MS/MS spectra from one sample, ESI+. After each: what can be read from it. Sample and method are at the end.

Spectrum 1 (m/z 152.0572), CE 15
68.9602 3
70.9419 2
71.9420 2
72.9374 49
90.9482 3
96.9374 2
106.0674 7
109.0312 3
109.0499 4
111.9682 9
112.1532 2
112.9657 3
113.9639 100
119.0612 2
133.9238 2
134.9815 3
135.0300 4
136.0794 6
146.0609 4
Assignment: Tentative composition C5H6N5O+. The call may need more than this one scan. Some main peaks are unassigned, so the spectrum may be mixed. RT = 5 s

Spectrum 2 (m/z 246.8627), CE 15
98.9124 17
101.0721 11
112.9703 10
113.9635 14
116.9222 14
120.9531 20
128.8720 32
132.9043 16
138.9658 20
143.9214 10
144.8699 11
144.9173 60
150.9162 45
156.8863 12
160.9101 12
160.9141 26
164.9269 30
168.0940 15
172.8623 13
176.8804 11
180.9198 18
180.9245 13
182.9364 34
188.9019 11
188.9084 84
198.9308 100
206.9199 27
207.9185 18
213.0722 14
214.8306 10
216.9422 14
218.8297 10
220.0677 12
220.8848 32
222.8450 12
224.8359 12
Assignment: Losses from the precursor: C2H2O3 to 172.8623. RT = 6 s

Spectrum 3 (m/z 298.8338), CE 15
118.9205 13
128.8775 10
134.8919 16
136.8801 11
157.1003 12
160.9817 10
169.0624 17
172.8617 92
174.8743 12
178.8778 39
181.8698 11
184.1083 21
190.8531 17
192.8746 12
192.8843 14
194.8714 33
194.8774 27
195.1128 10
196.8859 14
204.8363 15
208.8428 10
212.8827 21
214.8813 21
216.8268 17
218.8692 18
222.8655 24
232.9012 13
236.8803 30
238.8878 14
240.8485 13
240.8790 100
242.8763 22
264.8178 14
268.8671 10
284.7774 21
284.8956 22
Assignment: Losses from the precursor: HPO3 to 218.8692. RT = 27 s

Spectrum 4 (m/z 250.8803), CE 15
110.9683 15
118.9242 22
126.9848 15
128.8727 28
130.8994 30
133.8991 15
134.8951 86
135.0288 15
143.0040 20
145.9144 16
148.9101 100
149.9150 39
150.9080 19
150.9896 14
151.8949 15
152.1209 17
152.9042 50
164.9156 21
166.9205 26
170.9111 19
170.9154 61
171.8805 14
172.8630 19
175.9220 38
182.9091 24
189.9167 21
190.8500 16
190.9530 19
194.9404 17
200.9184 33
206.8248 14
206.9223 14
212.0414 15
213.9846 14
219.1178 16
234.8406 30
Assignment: Losses from the precursor: HPO3 to 170.9154, H3PO4 to 152.9042. RT = 18 s

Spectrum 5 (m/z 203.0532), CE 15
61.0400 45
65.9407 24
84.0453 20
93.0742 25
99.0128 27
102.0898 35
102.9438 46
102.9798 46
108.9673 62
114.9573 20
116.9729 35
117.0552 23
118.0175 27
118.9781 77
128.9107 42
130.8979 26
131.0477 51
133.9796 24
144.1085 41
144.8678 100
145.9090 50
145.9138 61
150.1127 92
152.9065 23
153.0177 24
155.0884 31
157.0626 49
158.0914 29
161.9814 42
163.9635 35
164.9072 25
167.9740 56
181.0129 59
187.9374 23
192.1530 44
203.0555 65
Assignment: Unknown. RT = 45 s

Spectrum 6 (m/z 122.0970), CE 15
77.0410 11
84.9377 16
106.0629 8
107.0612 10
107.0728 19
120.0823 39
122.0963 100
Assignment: Tentative composition C8H12N+. The call may need more than this one scan. RT = 10 s

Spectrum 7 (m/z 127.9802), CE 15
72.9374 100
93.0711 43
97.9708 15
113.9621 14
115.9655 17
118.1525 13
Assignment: Losses from the precursor: CH2O to 97.9708. RT = 9 s

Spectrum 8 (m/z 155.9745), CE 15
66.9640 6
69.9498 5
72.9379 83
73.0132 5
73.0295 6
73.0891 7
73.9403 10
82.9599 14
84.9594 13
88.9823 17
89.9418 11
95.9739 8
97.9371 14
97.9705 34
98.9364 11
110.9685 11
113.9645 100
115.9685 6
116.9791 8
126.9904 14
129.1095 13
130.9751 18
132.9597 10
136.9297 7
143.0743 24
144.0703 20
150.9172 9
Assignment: Losses from the precursor: C2H2O to 113.9645. RT = 14 s

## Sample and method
Acquired on: Waters SYNAPT G2-S
